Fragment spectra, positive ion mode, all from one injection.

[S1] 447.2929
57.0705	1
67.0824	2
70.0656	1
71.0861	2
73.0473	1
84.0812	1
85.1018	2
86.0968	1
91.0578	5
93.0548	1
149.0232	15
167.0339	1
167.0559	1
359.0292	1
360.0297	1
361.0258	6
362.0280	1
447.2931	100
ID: The ion is C21H44NaO8+. This ion alone may not settle the call. RT = 4.2 min

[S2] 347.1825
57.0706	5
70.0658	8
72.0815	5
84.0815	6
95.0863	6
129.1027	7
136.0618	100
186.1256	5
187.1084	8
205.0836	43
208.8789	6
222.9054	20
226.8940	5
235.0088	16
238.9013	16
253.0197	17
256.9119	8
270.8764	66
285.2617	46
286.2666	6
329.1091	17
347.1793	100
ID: By mass alone: 136.0618 C5H6N5+, 129.1027 C6H13N2O+, 95.0863 C7H11+, 84.0815 C5H10N+, 72.0815 C4H10N+, 70.0658 C4H8N+, 57.0706 C4H9+. Possible markers: 136.0618 (protonated adenine). RT = 4.2 min

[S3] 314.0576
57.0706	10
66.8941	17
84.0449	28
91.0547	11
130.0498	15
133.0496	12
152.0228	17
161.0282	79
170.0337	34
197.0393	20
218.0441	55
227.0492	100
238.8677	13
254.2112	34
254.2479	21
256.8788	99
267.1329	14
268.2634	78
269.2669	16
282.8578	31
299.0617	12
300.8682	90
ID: By mass alone: 130.0498 C5H8NO3+, 91.0547 C7H7+, 84.0449 C4H6NO+, 57.0706 C4H9+. Possible markers: 84.0449 (glutamate or glutamine fragment). RT = 4.2 min

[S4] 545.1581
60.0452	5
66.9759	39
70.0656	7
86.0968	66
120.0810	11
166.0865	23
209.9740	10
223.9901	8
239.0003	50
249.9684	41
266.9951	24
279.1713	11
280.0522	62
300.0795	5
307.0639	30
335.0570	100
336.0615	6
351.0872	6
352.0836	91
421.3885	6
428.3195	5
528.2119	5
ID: By mass alone: 120.0810 C8H10N+, 86.0968 C5H12N+, 70.0656 C4H8N+, 60.0452 C2H6NO+. Possible markers: 86.0968 (leucine or isoleucine immonium). RT = 4.2 min

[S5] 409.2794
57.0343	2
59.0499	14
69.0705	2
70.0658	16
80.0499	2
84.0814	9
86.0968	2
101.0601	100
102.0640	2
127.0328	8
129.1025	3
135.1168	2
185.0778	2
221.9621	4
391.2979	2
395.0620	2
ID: By mass alone: 101.0601 C5H9O2+, 84.0814 C5H10N+, 70.0658 C4H8N+, 59.0499 C3H7O+. Possible markers: 70.0658 (proline immonium). RT = 4.2 min

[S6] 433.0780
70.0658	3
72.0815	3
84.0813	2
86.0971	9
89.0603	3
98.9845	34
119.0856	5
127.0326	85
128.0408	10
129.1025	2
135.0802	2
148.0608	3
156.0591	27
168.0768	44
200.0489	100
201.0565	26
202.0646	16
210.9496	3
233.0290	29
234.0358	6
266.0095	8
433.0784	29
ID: Ion C14H21N6O4S3+, likely [M+H]+ of C14H20N6O4S3; structure open. RT = 4.2 min.
Annotated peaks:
  86.0971 = C5H12N+
  119.0856 = C9H11+
  127.0326 = C5H7N2S+
  156.0591 = C6H10N3S+
  168.0768 = C7H10N3O2+
  200.0489 = C7H10N3O2S+
  202.0646 = C7H12N3O2S+
  266.0095 = C7H12N3O2S3+
  433.0784 = C14H21N6O4S3+ (precursor)
Structure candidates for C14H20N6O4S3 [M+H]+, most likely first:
  19% Cn1cnc(SSSc2ncn(C)c2CC(N)C(=O)O)c1CC(N)C(=O)O (in silico)
  81% none of these

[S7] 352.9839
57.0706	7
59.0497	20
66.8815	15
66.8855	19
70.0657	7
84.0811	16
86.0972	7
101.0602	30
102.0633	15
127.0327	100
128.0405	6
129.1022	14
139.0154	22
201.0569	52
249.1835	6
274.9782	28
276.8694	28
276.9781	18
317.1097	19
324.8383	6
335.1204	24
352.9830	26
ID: By mass alone: 101.0602 C5H9O2+, 86.0972 C5H12N+, 84.0811 C5H10N+, 70.0657 C4H8N+, 59.0497 C3H7O+, 57.0706 C4H9+. Possible markers: 84.0811 (lysine or pipecolate immonium). RT = 4.2 min

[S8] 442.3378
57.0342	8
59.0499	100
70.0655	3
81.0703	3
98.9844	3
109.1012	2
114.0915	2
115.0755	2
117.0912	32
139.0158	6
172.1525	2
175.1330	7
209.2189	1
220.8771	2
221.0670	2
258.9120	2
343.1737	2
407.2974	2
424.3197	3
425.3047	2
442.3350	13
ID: Likely PPG (7), CC(O)COC(C)COC(C)COC(C)COC(C)COC(C)COC(C)CO (C21H44O8, [M+NH4]+). Class: Organooxygen compounds. RT = 4.2 min.
Annotated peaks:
  57.0342 = C3H5O+
  59.0499 = C3H7O+
  117.0912 = C6H13O2+
  175.1330 = C9H19O3+
  442.3350 = C21H48NO8+ (precursor)
Structure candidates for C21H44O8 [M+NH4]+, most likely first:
  83% PPG (7), CC(O)COC(C)COC(C)COC(C)COC(C)COC(C)COC(C)CO
  3% CC(O)COCC(C)OCC(C)OCC(C)OCC(C)OCC(C)OCC(C)O
  14% none of these

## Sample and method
Sample origin: Bathymodiolus azoricus
MS platform: Q Exactive
Study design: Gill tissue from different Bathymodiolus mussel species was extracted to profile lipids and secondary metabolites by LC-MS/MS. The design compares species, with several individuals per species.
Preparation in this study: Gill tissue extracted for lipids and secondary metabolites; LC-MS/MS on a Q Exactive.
Run details: material: gill tissue
Data set: Bathymodiolus comp
Tags: metabolomics
